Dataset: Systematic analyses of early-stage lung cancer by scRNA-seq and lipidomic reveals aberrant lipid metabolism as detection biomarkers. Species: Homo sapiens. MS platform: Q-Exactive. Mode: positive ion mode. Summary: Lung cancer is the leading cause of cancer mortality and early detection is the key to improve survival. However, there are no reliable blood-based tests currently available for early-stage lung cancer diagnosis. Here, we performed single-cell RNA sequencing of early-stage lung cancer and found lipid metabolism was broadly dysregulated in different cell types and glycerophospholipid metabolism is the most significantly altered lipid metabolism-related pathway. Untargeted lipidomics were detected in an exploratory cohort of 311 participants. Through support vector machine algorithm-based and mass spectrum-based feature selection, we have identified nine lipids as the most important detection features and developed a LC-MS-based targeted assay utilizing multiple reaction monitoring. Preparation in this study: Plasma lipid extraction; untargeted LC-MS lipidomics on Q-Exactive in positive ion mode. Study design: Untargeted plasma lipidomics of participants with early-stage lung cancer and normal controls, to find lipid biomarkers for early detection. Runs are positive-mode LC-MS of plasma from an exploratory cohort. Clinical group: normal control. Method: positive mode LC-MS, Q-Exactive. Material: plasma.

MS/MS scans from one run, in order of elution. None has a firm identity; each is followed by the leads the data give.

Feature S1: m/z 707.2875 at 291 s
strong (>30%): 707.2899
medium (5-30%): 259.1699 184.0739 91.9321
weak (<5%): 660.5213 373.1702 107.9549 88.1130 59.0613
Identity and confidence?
Low-mass fragments fit 88.1130 C5H14N+, 59.0613 C2H7N2+. No confident formula. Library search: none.

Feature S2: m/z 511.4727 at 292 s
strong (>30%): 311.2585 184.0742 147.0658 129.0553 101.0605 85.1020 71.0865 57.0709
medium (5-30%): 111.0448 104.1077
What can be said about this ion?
Low-mass fragments fit 104.1077 C5H14NO+, 85.1020 C6H13+, 71.0865 C5H11+, 57.0709 C4H9+. Possible markers: 104.1077 (choline). No confident formula. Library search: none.

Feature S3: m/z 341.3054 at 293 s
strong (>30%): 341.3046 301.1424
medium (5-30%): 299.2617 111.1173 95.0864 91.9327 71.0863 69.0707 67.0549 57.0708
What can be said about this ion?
Ion formula C21H41O3+; adduct and structure open. Much of the strong signal is not assigned to this ion.

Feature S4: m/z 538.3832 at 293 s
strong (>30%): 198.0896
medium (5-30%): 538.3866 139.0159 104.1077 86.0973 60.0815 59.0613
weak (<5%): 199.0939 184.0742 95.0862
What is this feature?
Ion formula probably C27H57NO7P+. This scan alone may not settle the call.
Peak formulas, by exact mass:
  m/z 538.3866 C27H57NO7P+ precursor
  m/z 198.0896 C6H17NO4P+
  m/z 139.0159 C3H8O4P+
  m/z 104.1077 C5H14NO+
  m/z 86.0973 C5H12N+
  m/z 60.0815 C3H10N+
Structure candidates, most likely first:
  CCCCCCCCCCCCCCCCOCC(COP(=O)(OC)OCC[N+](C)(C)C)OC(C)=O as [M]+ 8%
  CCCCCCCCCCCCCCCCCC(=O)OCC(O)COP(=O)([O-])OCCC[N+](C)(C)C as [M+H]+ 3%
  none of these 89%

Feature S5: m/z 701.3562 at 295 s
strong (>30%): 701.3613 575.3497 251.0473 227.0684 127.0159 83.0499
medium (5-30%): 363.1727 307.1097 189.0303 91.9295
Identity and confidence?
C35H59O10P2+; most likely C35H58O10P2 as [M+H]+. No structure assigned.
Peak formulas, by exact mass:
  m/z 701.3613 C35H59O10P2+ precursor
  m/z 227.0684 C7H16O6P+
  m/z 127.0159 C2H8O4P+
  m/z 83.0499 C5H7O+
Structure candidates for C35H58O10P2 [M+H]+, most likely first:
  COP(=O)(OC)OCC(CO)(CO)COP(=O)(Oc1ccc(C(C)(C)C)cc1C(C)(C)C)Oc1ccc(C(C)(C)C)cc1C(C)(C)C (in silico) 20%
  none of these 80%

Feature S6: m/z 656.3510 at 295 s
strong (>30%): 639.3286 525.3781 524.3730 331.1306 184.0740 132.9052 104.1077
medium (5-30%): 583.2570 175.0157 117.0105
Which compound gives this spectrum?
Losses from the precursor: NH3 to 639.3286. Low-mass fragments fit 104.1077 C5H14NO+. Possible markers: 104.1077 (choline). No confident formula. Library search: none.

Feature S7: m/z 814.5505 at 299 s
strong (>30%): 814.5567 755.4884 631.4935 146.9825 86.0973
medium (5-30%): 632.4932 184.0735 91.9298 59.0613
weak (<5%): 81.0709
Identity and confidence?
Probably PC 34:1;O2, C42H82NO10P, as [M+Na]+.
Peak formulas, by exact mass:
  m/z 814.5567 C42H82NNaO10P+ precursor
  m/z 755.4884 C39H73NaO10P+ loss of C3H9N
  m/z 146.9825 C2H5NaO4P+
  m/z 86.0973 C5H12N+
  m/z 81.0709 C6H9+

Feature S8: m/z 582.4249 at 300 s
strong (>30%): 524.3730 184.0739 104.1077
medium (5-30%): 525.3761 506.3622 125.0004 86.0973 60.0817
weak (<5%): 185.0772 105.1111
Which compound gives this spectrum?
Low-mass fragments fit 104.1077 C5H14NO+, 86.0973 C5H12N+, 60.0817 C3H10N+. Possible markers: 104.1077 (choline). No confident formula. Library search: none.

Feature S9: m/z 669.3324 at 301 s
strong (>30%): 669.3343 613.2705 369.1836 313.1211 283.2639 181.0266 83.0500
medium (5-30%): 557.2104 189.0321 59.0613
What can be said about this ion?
C34H55O9P2+; most likely C34H54O9P2 as [M+H]+. No structure assigned. This scan alone may not settle the call.
Peak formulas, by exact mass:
  m/z 669.3343 C34H55O9P2+ precursor
  m/z 613.2705 C30H47O9P2+ loss of C4H8
  m/z 557.2104 C26H39O9P2+ loss of C8H16
  m/z 369.1836 C19H30O5P+
  m/z 313.1211 C15H22O5P+
  m/z 283.2639 C18H35O2+
  m/z 189.0321 C7H10O4P+
  m/z 181.0266 C5H10O5P+
  m/z 83.0500 C5H7O+
Structure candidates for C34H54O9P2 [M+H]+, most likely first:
  COP(=O)(OCC1(CO)COP(=O)(Oc2ccc(C(C)(C)C)cc2C(C)(C)C)OC1)Oc1ccc(C(C)(C)C)cc1C(C)(C)C (in silico) 15%
  none of these 85%

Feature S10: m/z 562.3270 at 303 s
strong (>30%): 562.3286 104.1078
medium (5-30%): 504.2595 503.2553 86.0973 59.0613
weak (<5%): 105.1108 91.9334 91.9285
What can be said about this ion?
A weak lead: LPC 18:0, C26H54NO7P, [M+K]+.
Peak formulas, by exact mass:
  m/z 562.3286 C26H54KNO7P+ precursor
  m/z 503.2553 C23H45KO7P+ loss of C3H9N
  m/z 104.1078 C5H14NO+
  m/z 86.0973 C5H12N+

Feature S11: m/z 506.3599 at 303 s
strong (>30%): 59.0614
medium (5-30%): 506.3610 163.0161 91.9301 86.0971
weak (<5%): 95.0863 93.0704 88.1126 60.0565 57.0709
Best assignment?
Ion formula probably C26H53NO6P+. Much of the strong signal is not assigned to this ion.

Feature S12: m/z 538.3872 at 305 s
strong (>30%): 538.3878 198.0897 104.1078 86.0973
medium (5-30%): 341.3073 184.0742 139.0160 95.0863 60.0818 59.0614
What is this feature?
C27H57NO7P+; most likely C27H56NO7P as [M+H]+. No structure assigned. Likely class: Glycerophospholipids.
Peak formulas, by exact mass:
  m/z 538.3878 C27H57NO7P+ precursor
  m/z 341.3073 C21H41O3+ loss of C6H16NO4P
  m/z 198.0897 C6H17NO4P+
  m/z 139.0160 C3H8O4P+
  m/z 104.1078 C5H14NO+
  m/z 95.0863 C7H11+
  m/z 86.0973 C5H12N+
  m/z 60.0818 C3H10N+
Structure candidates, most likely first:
  CCCCCCCCCCCCCCCCOCC(COP(=O)(OC)OCC[N+](C)(C)C)OC(C)=O as [M]+ 12%
  CCCCCCCCCCCCCCCCCC(=O)OCC(O)COP(=O)([O-])OCCC[N+](C)(C)C as [M+H]+ 5%
  CCCCCCCCCCCCCCCCCC(=O)OCC(COP(=O)(O)OCC[N+](C)(C)C)OC as [M+H]+ 3%
  none of these 80%

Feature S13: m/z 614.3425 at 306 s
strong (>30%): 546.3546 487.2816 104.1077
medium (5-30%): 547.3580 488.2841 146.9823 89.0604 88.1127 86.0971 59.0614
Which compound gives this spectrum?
Low-mass fragments fit 104.1077 C5H14NO+, 89.0604 C4H9O2+, 88.1127 C5H14N+, 86.0971 C5H12N+, 59.0614 C2H7N2+. Possible markers: 104.1077 (choline), 89.0604 (polyethylene glycol unit), 86.0971 (leucine or isoleucine immonium). No confident formula. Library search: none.

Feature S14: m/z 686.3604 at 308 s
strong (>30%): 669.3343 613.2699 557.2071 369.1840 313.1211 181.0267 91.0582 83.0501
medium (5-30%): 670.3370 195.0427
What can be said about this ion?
Ion formula probably C34H58NO9P2+.
Peak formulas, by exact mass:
  m/z 669.3343 C34H55O9P2+ loss of NH3
  m/z 613.2699 C30H47O9P2+ loss of C4H11N
  m/z 557.2071 C26H39O9P2+ loss of C8H19N
  m/z 369.1840 C19H30O5P+
  m/z 313.1211 C15H22O5P+
  m/z 195.0427 C6H12O5P+
  m/z 181.0267 C5H10O5P+
  m/z 83.0501 C5H7O+

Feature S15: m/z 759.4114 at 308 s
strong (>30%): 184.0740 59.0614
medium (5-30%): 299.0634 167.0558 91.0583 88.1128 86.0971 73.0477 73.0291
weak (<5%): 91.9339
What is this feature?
Low-mass fragments fit 88.1128 C5H14N+, 86.0971 C5H12N+, 73.0291 C3H5O2+, 59.0614 C2H7N2+. No confident formula. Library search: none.

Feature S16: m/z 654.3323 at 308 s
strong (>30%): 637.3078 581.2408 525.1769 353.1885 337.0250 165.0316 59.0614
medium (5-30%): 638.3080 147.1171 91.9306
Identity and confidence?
Ion formula probably C33H54NO8P2+. This scan alone may not settle the call.
Peak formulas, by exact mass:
  m/z 638.3080 C32H50NO8P2+ loss of CH4
  m/z 637.3078 C33H51O8P2+ loss of NH3
  m/z 353.1885 C19H30O4P+
  m/z 165.0316 C5H10O4P+
  m/z 147.1171 C11H15+

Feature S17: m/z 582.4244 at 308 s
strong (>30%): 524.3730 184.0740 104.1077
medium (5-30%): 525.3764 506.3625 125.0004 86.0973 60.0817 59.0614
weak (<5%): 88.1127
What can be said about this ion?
Low-mass fragments fit 104.1077 C5H14NO+, 86.0973 C5H12N+, 60.0817 C3H10N+, 59.0614 C2H7N2+. Possible markers: 104.1077 (choline). No confident formula. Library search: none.

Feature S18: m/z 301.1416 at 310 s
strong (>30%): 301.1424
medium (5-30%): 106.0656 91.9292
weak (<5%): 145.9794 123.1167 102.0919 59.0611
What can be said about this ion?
Low-mass fragments fit 106.0656 C7H8N+, 59.0611 C2H7N2+. No confident formula. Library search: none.

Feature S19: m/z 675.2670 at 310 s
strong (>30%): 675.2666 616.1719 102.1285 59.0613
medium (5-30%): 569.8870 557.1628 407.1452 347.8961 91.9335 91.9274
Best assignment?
Low-mass fragments fit 102.1285 C6H16N+, 59.0613 C2H7N2+. No confident formula. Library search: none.

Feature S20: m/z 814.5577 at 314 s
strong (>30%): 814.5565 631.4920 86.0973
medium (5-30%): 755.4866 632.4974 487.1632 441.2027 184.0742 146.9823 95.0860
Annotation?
Probably PC 34:1;O2, C42H82NO10P, as [M+Na]+.
Peak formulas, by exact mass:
  m/z 814.5565 C42H82NNaO10P+ precursor
  m/z 755.4866 C39H73NaO10P+ loss of C3H9N
  m/z 146.9823 C2H5NaO4P+
  m/z 95.0860 C7H11+
  m/z 86.0973 C5H12N+

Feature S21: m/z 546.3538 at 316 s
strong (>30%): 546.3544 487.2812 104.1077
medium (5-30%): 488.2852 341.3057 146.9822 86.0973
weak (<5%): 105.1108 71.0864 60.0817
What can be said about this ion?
C26H54NNaO7P+; most likely C26H54NO7P as [M+Na]+. No structure assigned. Likely class: Glycerophospholipids.
Peak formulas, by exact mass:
  m/z 546.3544 C26H54NNaO7P+ precursor
  m/z 487.2812 C23H45NaO7P+ loss of C3H9N
  m/z 341.3057 C21H41O3+
  m/z 146.9822 C2H5NaO4P+
  m/z 104.1077 C5H14NO+
  m/z 86.0973 C5H12N+

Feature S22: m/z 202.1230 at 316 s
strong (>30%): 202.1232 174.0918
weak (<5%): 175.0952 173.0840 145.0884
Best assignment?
[M+H]+ of C13H15NO; best candidate, uncertain: 6-ethoxy-2,4-dimethylquinoline, CCOc1ccc2nc(C)cc(C)c2c1.
Peak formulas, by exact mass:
  m/z 202.1232 C13H16NO+ precursor
  m/z 174.0918 C11H12NO+ loss of C2H4
Structure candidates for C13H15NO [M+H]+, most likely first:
  6-ethoxy-2,4-dimethylquinoline, CCOc1ccc2nc(C)cc(C)c2c1 66%
  none of these 34%

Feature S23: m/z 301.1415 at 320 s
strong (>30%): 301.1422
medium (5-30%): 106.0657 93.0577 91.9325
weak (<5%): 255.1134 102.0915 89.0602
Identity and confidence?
Low-mass fragments fit 106.0657 C7H8N+, 89.0602 C4H9O2+. Possible markers: 89.0602 (polyethylene glycol unit). No confident formula. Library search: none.

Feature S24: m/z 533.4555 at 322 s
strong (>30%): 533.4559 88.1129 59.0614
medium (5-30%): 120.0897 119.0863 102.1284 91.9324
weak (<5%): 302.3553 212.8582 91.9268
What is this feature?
Ion formula C32H62NaO4+; adduct and structure open. Another ion of the same compound would help confirm this.

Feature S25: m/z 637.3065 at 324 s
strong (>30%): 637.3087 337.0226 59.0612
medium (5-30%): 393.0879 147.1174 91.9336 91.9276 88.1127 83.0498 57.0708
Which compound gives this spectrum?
Ion formula probably C23H46N6NaO13+. This scan alone may not settle the call.
Peak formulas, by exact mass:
  m/z 637.3087 C23H46N6NaO13+ precursor
  m/z 147.1174 C11H15+
  m/z 88.1127 C5H14N+
  m/z 83.0498 C5H7O+
  m/z 59.0612 C2H7N2+
  m/z 57.0708 C4H9+

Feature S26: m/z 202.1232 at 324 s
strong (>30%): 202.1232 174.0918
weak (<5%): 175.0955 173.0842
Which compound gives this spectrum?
[M+H]+ of C13H15NO; best candidate, uncertain: 6-ethoxy-2,4-dimethylquinoline, CCOc1ccc2nc(C)cc(C)c2c1.
Peak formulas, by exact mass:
  m/z 202.1232 C13H16NO+ precursor
  m/z 174.0918 C11H12NO+ loss of C2H4
Structure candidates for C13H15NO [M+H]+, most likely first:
  6-ethoxy-2,4-dimethylquinoline, CCOc1ccc2nc(C)cc(C)c2c1 66%
  none of these 34%

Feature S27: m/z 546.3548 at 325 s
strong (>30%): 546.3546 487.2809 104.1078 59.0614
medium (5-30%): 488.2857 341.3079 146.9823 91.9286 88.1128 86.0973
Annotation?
A weak lead: LPC 18:0, C26H54NO7P, [M+Na]+.
Peak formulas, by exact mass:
  m/z 546.3546 C26H54NNaO7P+ precursor
  m/z 487.2809 C23H45NaO7P+ loss of C3H9N
  m/z 341.3079 C21H41O3+
  m/z 146.9823 C2H5NaO4P+
  m/z 104.1078 C5H14NO+
  m/z 88.1128 C5H14N+
  m/z 86.0973 C5H12N+

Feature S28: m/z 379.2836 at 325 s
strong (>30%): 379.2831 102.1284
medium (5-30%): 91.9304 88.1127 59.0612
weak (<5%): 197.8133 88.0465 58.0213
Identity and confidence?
Low-mass fragments fit 102.1284 C6H16N+, 88.1127 C5H14N+, 59.0612 C2H7N2+. No confident formula. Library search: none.

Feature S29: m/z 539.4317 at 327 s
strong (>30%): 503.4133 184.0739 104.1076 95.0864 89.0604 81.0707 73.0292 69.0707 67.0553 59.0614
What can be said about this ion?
Losses from the precursor: 2 H2O to 503.4133. Low-mass fragments fit 104.1076 C5H14NO+, 95.0864 C7H11+, 89.0604 C4H9O2+, 81.0707 C6H9+, 73.0292 C3H5O2+, 69.0707 C5H9+, 67.0553 C5H7+, 59.0614 C2H7N2+. Possible markers: 104.1076 (choline), 89.0604 (polyethylene glycol unit). No confident formula. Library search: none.

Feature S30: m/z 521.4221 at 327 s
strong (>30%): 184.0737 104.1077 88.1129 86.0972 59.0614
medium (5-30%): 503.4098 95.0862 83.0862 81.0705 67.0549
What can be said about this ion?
Low-mass fragments fit 104.1077 C5H14NO+, 95.0862 C7H11+, 88.1129 C5H14N+, 86.0972 C5H12N+, 83.0862 C6H11+, 81.0705 C6H9+, 67.0549 C5H7+, 59.0614 C2H7N2+. Possible markers: 104.1077 (choline). No confident formula. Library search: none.
